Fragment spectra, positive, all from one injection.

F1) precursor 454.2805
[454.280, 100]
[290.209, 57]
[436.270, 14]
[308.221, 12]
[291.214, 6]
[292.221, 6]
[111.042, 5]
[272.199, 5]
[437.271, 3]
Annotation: Ion C24H40NO7+, likely [M+H]+ of C24H39NO7; structure open. Estimated probability 0.86. RT 272 s.
Annotated peaks: 111.042 C6H7O2+; 272.199 C18H26NO+; 290.209 C18H28NO2+; 308.221 C18H30NO3+; 436.270 C24H38NO6+; 454.280 precursor

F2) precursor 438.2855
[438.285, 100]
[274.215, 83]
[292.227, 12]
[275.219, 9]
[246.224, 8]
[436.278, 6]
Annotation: Ion formula probably C24H40NO6+. Estimated probability 0.57. RT 282 s.
Annotated peaks: 274.215 C18H28NO+; 292.227 C18H30NO2+

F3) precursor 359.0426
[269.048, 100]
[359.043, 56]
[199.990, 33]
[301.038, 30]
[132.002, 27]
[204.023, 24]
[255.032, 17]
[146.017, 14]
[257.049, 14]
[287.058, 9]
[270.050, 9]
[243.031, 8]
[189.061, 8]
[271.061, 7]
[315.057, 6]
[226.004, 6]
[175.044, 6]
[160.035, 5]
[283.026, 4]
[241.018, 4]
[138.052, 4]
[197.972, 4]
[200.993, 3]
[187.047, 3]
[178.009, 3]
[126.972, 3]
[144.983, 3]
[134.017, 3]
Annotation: [2M+Na]+ of C5H4N4O3, probably Uric acid, O=c1[nH]c(=O)c2[nH]c(O)nc2[nH]1. Another ion of the same compound would help confirm this. Estimated probability 0.70. RT 16 s.
Annotated peaks: 271.061 C8H8N8NaO2+; 359.043 precursor

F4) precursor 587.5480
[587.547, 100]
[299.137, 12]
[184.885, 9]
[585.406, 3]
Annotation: Ion formula C36H72N2NaO2+; adduct and structure open. Another ion of the same compound would help confirm this. RT 584 s.

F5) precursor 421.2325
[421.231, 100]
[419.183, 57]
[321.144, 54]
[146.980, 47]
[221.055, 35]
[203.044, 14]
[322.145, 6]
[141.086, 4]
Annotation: Ion C18H39NaO7P+, likely [M+Na]+ of C18H39O7P; structure open. Likely class: Organic phosphoric acids and derivatives. Estimated probability 0.96. RT 441 s.
Candidates for C18H39O7P [M+Na]+, with the chance of each: Tri(butoxyethyl)phosphate, CCCCOCCOP(=O)(OCCOCCCC)OCCOCCCC 0.17; other 0.83
Annotated peaks: 141.086 C6H14NaO2+; 146.980 C2H5NaO4P+; 321.144 C12H27NaO6P+; 421.231 precursor

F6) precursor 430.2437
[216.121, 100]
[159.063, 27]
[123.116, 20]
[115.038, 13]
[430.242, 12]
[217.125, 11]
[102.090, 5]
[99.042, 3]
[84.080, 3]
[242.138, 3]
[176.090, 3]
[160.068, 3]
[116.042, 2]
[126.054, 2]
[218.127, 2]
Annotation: [M+H]+ of C21H35NO8, probably COC(=O)CCC(=O)OCCN1C(C)(C)CC(OC(=O)CCC(=O)OC)CC1(C)C. Likely class: Carboxylic acids and derivatives. Estimated probability 0.78. RT 238 s.
Candidates for C21H35NO8 [M+H]+, with the chance of each: COC(=O)CCC(=O)OCCN1C(C)(C)CC(OC(=O)CCC(=O)OC)CC1(C)C 0.78; other 0.22
Annotated peaks: 102.090 C5H12NO+; 115.038 C5H7O3+; 123.116 C9H15+; 159.063 C7H11O4+; 216.121 C10H18NO4+; 430.242 precursor

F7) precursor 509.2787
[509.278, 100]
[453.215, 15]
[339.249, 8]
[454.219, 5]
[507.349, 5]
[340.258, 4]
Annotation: [M+Na]+ of C29H43O4P; best candidate, uncertain: CC(C)(C)c1cc2c(c(C(C)(C)C)c1)OP(=O)(O)Oc1c(cc(C(C)(C)C)cc1C(C)(C)C)C2. Another ion of the same compound would help confirm this. Estimated probability 0.52. RT 497 s.
Annotated peaks: 453.215 C25H35NaO4P+; 509.278 precursor

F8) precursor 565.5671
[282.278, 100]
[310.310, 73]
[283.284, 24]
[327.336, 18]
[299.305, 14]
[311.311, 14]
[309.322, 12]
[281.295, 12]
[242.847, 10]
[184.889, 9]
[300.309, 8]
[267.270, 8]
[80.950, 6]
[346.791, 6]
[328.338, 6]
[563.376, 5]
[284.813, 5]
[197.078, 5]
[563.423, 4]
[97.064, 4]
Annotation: Tentatively N-[2-(hexadecanoylamino)ethyl]octadecanamide, CCCCCCCCCCCCCCCCCC(=O)NCCNC(=O)CCCCCCCCCCCCCCC or a related isomer (C36H72N2O2, [M+H]+). A better scan would help confirm this. Estimated probability 0.69. RT 589 s.
Candidates for C36H72N2O2 [M+H]+, with the chance of each: N-[2-(hexadecanoylamino)ethyl]octadecanamide, CCCCCCCCCCCCCCCCCC(=O)NCCNC(=O)CCCCCCCCCCCCCCC 0.69; other 0.31
Annotated peaks: 97.064 C6H9O+; 281.295 C18H37N2+; 282.278 C18H36NO+; 299.305 C18H39N2O+; 309.322 C20H41N2+; 310.310 C20H40NO+; 327.336 C20H43N2O+

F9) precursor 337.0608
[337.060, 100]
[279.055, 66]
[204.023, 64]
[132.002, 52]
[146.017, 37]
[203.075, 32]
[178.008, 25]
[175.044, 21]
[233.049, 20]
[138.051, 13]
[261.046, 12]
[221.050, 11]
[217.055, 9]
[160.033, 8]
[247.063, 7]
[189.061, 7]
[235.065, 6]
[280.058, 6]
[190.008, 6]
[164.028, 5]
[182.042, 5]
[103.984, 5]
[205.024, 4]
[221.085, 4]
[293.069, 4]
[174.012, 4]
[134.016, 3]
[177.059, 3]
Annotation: Formula candidates: C9H13N4O10+, score 0.08. RT 16 s.

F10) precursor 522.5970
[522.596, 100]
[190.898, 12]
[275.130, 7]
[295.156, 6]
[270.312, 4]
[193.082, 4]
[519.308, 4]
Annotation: Ion formula probably C36H76N+. A better scan would help confirm this. RT 656 s.

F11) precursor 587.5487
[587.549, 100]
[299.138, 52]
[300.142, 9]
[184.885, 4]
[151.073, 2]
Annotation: Ion formula C36H72N2NaO2+; adduct and structure open. Another ion of the same compound would help confirm this. RT 576 s.

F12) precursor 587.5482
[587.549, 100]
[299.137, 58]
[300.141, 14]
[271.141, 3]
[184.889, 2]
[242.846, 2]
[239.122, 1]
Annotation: Ion formula C36H72N2NaO2+; adduct and structure open. Another ion of the same compound would help confirm this. RT 562 s.

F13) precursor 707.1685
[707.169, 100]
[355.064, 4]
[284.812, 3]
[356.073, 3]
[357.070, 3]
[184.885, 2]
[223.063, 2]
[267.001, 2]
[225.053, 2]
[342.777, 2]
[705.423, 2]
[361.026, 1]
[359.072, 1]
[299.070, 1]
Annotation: Likely siloxane background ion. A better scan would help confirm this. Estimated probability 0.92. RT 607 s.

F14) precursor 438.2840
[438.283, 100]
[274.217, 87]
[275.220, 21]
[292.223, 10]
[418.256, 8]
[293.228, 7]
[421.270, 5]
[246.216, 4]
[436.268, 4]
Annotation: Ion formula probably C24H40NO6+. Estimated probability 0.73. RT 283 s.
Annotated peaks: 274.217 C18H28NO+; 292.223 C18H30NO2+; 293.228 C15H33O5+; 438.283 precursor

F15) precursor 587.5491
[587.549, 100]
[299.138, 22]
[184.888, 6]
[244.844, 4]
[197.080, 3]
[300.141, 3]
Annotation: Ion formula C36H72N2NaO2+; adduct and structure open. Another ion of the same compound would help confirm this. RT 582 s.

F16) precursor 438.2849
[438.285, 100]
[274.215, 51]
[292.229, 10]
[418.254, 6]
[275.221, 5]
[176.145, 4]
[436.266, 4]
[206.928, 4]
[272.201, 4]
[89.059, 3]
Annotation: Ion formula probably C24H40NO6+. Estimated probability 0.57. RT 284 s.
Annotated peaks: 272.201 C18H26NO+; 274.215 C18H28NO+; 438.285 precursor

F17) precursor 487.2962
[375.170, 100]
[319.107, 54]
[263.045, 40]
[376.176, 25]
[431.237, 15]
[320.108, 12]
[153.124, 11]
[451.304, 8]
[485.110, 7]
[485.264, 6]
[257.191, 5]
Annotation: [M+H]+ of C29H43O4P; best candidate, uncertain: CC(C)(C)c1cc2c(c(C(C)(C)C)c1)OP(=O)(O)Oc1c(cc(C(C)(C)C)cc1C(C)(C)C)C2. Likely class: Organic phosphoric acids and derivatives. Estimated probability 0.58. RT 502 s.
Candidates for C29H43O4P [M+H]+, with the chance of each: CC(C)(C)c1cc2c(c(C(C)(C)C)c1)OP(=O)(O)Oc1c(cc(C(C)(C)C)cc1C(C)(C)C)C2 0.58; other 0.42
Annotated peaks: 319.107 C17H20O4P+; 375.170 C21H28O4P+

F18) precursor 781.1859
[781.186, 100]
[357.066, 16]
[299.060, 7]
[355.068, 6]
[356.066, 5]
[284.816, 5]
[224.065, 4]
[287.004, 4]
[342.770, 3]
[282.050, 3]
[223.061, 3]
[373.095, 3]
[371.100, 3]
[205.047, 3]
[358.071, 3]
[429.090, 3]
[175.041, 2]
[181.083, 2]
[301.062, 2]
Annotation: Likely siloxane background ion. A better scan would help confirm this. Estimated probability 0.93. RT 636 s.

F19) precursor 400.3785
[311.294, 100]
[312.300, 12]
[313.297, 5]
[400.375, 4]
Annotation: Tentatively 2-hydroxyethyl-dimethyl-(2-octadecanoyloxyethyl)azanium, CCCCCCCCCCCCCCCCCC(=O)OCC[N+](C)(C)CCO or a related isomer (C24H50NO3, [M]+). Estimated probability 0.59. RT 501 s.
Candidates for C24H50NO3 [M]+, with the chance of each: 2-hydroxyethyl-dimethyl-(2-octadecanoyloxyethyl)azanium, CCCCCCCCCCCCCCCCCC(=O)OCC[N+](C)(C)CCO 0.59; other 0.41
Annotated peaks: 311.294 C20H39O2+; 400.375 precursor

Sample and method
Sample origin: Homo sapiens
Acquired on: maXis
Preparation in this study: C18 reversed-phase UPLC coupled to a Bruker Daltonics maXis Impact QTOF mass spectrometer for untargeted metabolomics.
Sample: method: C18 RP-UPLC, Bruker maXis Impact
Title: ONR Fecal match - ONR Plasma match
Tags: human feces, human plasma
